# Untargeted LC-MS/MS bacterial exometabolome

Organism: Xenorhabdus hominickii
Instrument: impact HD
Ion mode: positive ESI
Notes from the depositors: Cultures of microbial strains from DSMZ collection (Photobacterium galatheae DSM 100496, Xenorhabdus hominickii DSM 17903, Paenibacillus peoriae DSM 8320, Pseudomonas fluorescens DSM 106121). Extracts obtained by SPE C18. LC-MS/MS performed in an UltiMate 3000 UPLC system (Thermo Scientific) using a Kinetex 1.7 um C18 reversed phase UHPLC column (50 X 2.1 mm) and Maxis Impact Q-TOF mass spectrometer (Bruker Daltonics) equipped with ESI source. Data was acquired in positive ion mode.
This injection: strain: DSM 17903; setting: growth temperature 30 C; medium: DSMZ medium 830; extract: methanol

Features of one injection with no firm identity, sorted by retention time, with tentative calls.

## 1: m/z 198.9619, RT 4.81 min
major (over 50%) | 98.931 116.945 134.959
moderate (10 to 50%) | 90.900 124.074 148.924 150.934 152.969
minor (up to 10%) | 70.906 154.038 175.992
Likely inorganic or metal-containing ion. (p = 0.80)

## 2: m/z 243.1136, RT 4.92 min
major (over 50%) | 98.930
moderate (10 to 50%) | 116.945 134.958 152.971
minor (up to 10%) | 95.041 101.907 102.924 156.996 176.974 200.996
Likely inorganic or metal-containing ion. (p = 0.80)

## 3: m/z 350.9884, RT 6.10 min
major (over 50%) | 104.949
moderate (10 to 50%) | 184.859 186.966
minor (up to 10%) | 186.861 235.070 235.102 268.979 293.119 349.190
Likely inorganic or metal-containing ion. (p = 0.80)

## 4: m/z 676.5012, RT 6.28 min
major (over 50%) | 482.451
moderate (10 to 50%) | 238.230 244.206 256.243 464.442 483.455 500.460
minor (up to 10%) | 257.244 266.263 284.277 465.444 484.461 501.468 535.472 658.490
Ion formula probably C36H70NO10+. (p = 0.61).
Peaks:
- 658.490: C36H68NO9+ (loss of H2O)
- 535.472: C34H63O4+
- 501.468: C34H61O2+
- 244.206: C17H26N+

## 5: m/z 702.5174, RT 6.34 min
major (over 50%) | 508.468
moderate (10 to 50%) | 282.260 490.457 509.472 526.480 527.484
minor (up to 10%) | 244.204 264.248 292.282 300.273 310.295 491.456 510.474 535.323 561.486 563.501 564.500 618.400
Ion formula probably C38H72NO10+. (p = 0.52).
Peaks:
- 563.501: C36H67O4+
- 561.486: C36H65O4+
- 526.480: C32H64NO4+
- 244.204: C17H26N+

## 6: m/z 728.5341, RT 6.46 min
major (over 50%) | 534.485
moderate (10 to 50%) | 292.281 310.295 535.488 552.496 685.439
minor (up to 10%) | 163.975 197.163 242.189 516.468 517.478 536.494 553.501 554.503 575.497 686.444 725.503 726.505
Tentatively the lipid HexCer 34:3;O4 (C40H73NO10, [M+H]+). (p = 0.51).
Peaks:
- 552.496: C34H66NO4+
- 534.485: C34H64NO3+
- 517.478: C38H61+
- 242.189: C17H24N+

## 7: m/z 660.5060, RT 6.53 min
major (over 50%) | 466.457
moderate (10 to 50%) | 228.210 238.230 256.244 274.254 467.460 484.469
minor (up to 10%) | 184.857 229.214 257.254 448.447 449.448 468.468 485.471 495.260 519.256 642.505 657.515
[M+H]+ of C36H69NO9; a weak lead is CCCCCCCCCCCCCC(=O)NC(COC1OC(C(=O)O)C(O)C(O)C1O)C(O)CCCCCCCCCCCCC or something close to it. Likely class: Sphingolipids. (p = 0.51).
Peaks:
- 484.469: C30H62NO3+
- 274.254: C19H32N+
Ranked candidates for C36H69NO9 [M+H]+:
- CCCCCCCCCCCCCC(=O)NC(COC1OC(C(=O)O)C(O)C(O)C1O)C(O)CCCCCCCCCCCCC (34%)
- CCCCCCCCCCCCCCCC(O)C(COC1OC(C(=O)O)C(O)C(O)C1O)NC(=O)CCCCCCCCCCC (in silico) (3%)
- something else (63%)

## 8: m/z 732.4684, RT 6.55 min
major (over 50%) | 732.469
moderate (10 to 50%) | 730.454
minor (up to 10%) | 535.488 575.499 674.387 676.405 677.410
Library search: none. Tentative formulas, best first: C39H67NNaO10+, score 0.17. Mass differences fit C4H8 to 676.405.

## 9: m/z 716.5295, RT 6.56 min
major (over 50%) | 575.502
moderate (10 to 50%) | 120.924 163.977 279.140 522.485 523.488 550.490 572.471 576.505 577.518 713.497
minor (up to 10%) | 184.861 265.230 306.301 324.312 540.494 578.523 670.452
Tentatively the lipid PE 34:2 (C39H74NO8P, [M+H]+). (p = 0.58).
Peaks:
- 577.518: C37H69O4+
- 575.502: C37H67O4+
- 572.471: C36H62NO4+
- 522.485: C33H64NO3+
- 279.140: C19H19O2+

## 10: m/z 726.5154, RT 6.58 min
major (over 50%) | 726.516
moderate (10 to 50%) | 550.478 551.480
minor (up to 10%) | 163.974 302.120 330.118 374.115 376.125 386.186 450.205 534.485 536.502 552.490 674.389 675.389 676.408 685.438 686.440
Ion C38H73NNaO10+, likely [M+Na]+ of C38H73NO10; structure open. (p = 0.76).
Peaks:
- 726.516: precursor
- 550.478: C32H65NNaO4+
Ranked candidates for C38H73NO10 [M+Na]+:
- Alpha-Galactouronosylceramide II, CCCCCCCCCCCCCCCC(O)C(COC1OC(C(=O)O)C(O)C(O)C1O)NC(=O)C(O)CCCCCCCCCCCC (30%)
- CCCCCCCCCCCCCCC(O)C(O)C(COC1OC(C(=O)O)C(O)C(O)C1O)NC(=O)CCCCCCCCCCCCC (in silico) (6%)
- something else (64%)

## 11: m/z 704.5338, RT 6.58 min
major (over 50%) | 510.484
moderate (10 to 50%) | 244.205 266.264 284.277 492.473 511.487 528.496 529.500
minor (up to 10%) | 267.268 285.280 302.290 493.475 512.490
[M+H]+ of C38H73NO10; a weak lead is Alpha-Galactouronosylceramide II, CCCCCCCCCCCCCCCC(O)C(COC1OC(C(=O)O)C(O)C(O)C1O)NC(=O)C(O)CCCCCCCCCCCC or something close to it. Likely class: Sphingolipids. (p = 0.51).
Peaks:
- 528.496: C32H66NO4+
- 244.205: C17H26N+
Ranked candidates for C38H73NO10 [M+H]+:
- Alpha-Galactouronosylceramide II, CCCCCCCCCCCCCCCC(O)C(COC1OC(C(=O)O)C(O)C(O)C1O)NC(=O)C(O)CCCCCCCCCCCC (34%)
- CCCCCCCCCCCCCCC(O)C(O)C(COC1OC(C(=O)O)C(O)C(O)C1O)NC(=O)CCCCCCCCCCCCC (in silico) (5%)
- something else (61%)

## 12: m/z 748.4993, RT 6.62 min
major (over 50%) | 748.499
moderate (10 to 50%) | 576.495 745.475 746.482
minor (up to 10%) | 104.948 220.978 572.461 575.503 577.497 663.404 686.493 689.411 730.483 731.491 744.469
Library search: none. Tentative formulas, best first: C42H70NO10+, score 0.17. Mass differences fit H2O to 730.483.

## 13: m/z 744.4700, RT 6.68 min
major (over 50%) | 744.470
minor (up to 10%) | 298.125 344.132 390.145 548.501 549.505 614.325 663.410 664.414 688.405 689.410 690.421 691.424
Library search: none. Tentative formulas, best first: C40H67NNaO10+, score 0.13. Mass differences fit C4H8 to 688.405.

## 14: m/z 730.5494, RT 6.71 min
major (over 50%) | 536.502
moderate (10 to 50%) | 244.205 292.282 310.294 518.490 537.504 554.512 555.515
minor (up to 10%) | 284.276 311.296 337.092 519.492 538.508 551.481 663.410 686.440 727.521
Ion C40H76NO10+, likely [M+H]+ of C40H75NO10; structure open. (p = 0.83).
Peaks:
- 554.512: C34H68NO4+
- 536.502: C34H66NO3+
- 518.490: C34H64NO2+
- 244.205: C17H26N+
Ranked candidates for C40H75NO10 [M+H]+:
- CCCCCCC=CCCCCCCCCCC(O)C(COC1OC(C(=O)O)C(O)C(O)C1O)NC(=O)C(O)CCCCCCCCCCCC (30%)
- something else (70%)

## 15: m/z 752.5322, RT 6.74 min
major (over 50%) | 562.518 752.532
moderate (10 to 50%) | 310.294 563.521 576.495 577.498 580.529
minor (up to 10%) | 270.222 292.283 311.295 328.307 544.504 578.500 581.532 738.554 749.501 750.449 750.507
Ion C40H75NNaO10+, likely [M+Na]+ of C40H75NO10; structure open. This ion alone may not settle the call. (p = 0.75).
Peaks:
- 752.532: precursor
- 576.495: C34H67NNaO4+
- 544.504: C34H67NNaO2+
- 270.222: C19H28N+

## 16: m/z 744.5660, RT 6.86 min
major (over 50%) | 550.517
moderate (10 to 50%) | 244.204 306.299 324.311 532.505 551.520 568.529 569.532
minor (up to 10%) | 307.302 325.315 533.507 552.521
Ion formula probably C41H78NO10+. (p = 0.58).
Peaks:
- 568.529: C35H70NO4+
- 550.517: C35H68NO3+
- 532.505: C35H66NO2+
- 244.204: C17H26N+

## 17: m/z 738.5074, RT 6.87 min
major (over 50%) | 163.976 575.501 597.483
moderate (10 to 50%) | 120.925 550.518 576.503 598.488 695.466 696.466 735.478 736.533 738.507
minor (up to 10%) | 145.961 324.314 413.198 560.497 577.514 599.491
Ion formula probably C41H73NO8P+.

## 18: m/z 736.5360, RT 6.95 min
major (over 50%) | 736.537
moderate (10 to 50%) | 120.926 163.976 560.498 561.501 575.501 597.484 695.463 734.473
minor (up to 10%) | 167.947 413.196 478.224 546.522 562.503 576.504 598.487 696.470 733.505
Ion formula probably C40H75NNaO9+. This ion alone may not settle the call. (p = 0.72).
Peaks:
- 736.537: precursor
- 560.498: C34H67NNaO3+

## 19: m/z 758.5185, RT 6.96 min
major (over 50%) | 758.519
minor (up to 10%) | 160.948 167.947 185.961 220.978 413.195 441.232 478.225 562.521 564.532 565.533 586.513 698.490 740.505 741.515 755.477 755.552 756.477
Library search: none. No confident formula. Mass differences fit H2O to 740.505, C2H4O2 to 698.490.

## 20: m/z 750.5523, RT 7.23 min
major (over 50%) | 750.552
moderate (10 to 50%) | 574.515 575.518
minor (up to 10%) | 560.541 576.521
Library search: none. Tentative formulas, best first: C43H76NO9+, score 0.37; C41H77NNaO9+, score 0.12. Mass differences fit C6H8O6 to 574.515.

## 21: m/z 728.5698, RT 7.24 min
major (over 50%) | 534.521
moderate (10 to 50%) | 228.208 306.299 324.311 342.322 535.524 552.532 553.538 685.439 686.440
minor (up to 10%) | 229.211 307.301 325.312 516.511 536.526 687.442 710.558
Ion formula probably C41H78NO9+. Likely class: Sphingolipids. (p = 0.69).
Peaks:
- 710.558: C41H76NO8+ (loss of H2O)
- 552.532: C35H70NO3+
- 534.521: C35H68NO2+
- 516.511: C35H66NO+

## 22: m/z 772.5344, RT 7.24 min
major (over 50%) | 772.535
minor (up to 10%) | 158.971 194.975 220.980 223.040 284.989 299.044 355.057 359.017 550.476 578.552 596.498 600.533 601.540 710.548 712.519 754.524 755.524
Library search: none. No confident formula. Mass differences fit H2O to 754.524, C6H8O6 to 596.498.

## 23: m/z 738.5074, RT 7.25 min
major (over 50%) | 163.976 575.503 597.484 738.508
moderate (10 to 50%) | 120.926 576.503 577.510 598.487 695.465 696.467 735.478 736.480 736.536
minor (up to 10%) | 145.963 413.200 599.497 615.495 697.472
Ion formula probably C41H73NO8P+.

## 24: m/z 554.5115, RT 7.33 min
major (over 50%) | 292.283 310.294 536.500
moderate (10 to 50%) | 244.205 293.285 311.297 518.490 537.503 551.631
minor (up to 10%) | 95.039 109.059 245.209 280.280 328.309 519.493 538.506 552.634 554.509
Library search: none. No confident formula. Mass differences fit H2O to 536.500, 2 H2O to 518.490.

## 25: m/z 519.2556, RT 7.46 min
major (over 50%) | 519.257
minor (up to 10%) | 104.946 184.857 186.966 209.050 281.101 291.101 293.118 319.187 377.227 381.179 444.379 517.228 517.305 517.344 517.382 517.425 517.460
Ion formula probably C27H34F3N4O3+. This scan alone may not settle the call.
